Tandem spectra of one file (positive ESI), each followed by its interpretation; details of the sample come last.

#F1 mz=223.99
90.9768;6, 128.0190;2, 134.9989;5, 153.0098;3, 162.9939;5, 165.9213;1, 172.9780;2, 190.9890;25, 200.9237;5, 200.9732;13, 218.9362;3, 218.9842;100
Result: Reads as metal adduct ion. Eluted at 35 s.

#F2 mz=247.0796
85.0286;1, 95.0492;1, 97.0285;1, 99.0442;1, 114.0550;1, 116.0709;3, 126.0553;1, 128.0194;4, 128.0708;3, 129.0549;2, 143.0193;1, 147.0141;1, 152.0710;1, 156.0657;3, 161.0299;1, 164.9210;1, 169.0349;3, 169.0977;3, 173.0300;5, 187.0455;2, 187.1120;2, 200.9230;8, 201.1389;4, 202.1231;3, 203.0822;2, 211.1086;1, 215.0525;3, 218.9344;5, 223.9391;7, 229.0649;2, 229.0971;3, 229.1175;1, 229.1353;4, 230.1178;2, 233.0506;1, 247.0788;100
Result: Low-mass fragments fit 156.0657 C7H10NO3+, 152.0710 C8H10NO2+, 129.0549 C6H9O3+, 128.0708 C6H10NO2+, 126.0553 C6H8NO2+, 116.0709 C5H10NO2+, 114.0550 C5H8NO2+, 99.0442 C5H7O2+, 97.0285 C5H5O2+, 95.0492 C6H7O+, 85.0286 C4H5O2+. No confident formula. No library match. Eluted at 40 s.

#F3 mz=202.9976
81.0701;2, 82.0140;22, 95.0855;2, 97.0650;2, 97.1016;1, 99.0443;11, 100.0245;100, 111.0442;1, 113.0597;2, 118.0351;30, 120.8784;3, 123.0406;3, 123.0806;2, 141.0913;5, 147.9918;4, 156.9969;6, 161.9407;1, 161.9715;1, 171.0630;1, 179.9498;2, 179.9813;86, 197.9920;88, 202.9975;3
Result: Probably not a sample metabolite as such: magnesium adduct ion, MgC4H7N2O4S+. Eluted at 42 s.

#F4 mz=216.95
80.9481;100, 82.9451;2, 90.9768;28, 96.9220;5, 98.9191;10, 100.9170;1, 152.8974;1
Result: Reads as inorganic or metal-containing ion. Eluted at 36 s.

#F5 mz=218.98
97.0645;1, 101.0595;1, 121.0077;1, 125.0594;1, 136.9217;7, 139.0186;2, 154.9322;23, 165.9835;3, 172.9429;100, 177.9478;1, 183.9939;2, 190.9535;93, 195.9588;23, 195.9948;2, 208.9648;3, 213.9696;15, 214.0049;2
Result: Reads as inorganic or metal-containing ion. Eluted at 43 s.

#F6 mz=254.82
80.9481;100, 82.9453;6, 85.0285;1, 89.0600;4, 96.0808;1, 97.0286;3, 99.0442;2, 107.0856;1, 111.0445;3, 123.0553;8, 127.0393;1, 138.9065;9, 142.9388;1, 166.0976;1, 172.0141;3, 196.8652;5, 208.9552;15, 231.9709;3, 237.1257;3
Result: Reads as inorganic or metal-containing ion. Eluted at 38 s.

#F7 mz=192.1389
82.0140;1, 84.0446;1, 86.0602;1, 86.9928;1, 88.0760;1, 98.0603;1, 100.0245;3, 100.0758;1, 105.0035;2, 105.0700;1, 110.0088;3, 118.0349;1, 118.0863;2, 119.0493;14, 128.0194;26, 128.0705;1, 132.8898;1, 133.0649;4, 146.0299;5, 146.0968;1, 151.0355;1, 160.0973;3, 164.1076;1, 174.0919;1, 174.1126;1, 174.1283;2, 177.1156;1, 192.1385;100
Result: Low-mass fragments fit 174.1283 C12H16N+. No confident formula. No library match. Eluted at 41 s.

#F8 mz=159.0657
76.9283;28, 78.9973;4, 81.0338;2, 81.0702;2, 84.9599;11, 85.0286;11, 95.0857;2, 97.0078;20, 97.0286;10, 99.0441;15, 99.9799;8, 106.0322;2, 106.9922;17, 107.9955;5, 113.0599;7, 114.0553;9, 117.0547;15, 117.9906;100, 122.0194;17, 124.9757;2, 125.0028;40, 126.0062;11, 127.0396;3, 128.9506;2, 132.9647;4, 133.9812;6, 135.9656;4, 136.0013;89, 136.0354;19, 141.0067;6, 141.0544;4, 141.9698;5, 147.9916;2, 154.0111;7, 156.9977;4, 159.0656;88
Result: Low-mass fragments fit 117.0547 C5H9O3+, 114.0553 C5H8NO2+, 113.0599 C6H9O2+, 99.0441 C5H7O2+, 97.0286 C5H5O2+, 85.0286 C4H5O2+. No confident formula. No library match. Eluted at 44 s.

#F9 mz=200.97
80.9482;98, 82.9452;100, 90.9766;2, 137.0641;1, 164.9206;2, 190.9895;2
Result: Reads as inorganic or metal-containing ion. Eluted at 35 s.

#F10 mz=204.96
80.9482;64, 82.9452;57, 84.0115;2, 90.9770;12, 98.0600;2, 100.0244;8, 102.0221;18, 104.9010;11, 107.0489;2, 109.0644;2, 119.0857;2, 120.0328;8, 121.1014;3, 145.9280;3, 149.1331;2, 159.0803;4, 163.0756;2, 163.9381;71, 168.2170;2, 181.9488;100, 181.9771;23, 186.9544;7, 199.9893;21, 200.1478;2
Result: Reads as inorganic or metal-containing ion. Eluted at 37 s.

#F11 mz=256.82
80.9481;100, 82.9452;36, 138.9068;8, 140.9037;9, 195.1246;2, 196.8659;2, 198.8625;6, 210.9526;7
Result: Reads as inorganic or metal-containing ion. Eluted at 38 s.

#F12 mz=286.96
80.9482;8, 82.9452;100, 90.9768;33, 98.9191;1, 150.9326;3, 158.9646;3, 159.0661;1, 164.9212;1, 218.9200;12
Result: Reads as inorganic or metal-containing ion. Eluted at 35 s.

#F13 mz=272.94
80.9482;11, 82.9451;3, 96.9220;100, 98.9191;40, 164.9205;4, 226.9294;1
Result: Reads as inorganic or metal-containing ion. Eluted at 37 s.

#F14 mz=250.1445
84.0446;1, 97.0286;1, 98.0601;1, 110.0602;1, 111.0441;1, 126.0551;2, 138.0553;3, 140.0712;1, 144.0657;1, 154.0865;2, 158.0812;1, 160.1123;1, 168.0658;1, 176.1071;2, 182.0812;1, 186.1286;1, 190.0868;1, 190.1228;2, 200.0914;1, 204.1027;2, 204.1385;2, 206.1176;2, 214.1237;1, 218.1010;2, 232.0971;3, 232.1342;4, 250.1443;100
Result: Low-mass fragments fit 168.0658 C8H10NO3+, 160.1123 C11H14N+, 158.0812 C7H12NO3+, 154.0865 C8H12NO2+, 144.0657 C6H10NO3+, 140.0712 C7H10NO2+, 138.0553 C7H8NO2+, 126.0551 C6H8NO2+, 111.0441 C6H7O2+, 110.0602 C6H8NO+, 98.0601 C5H8NO+, 97.0286 C5H5O2+, 84.0446 C4H6NO+. No confident formula. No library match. Eluted at 41 s.

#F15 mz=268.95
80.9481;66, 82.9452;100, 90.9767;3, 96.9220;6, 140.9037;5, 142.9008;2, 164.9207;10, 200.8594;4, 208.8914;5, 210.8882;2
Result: Reads as inorganic or metal-containing ion. Eluted at 36 s.

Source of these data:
Source given for the study: environmental samples
Instrument: Q Exactive
Extract: solid-phase extraction (PPL)
Material: reef seawater dissolved organic matter (PPL extract)
Setting: coral reef, Moorea
Dataset: Environmental Metabolomics from coral reef DOM from Moorea
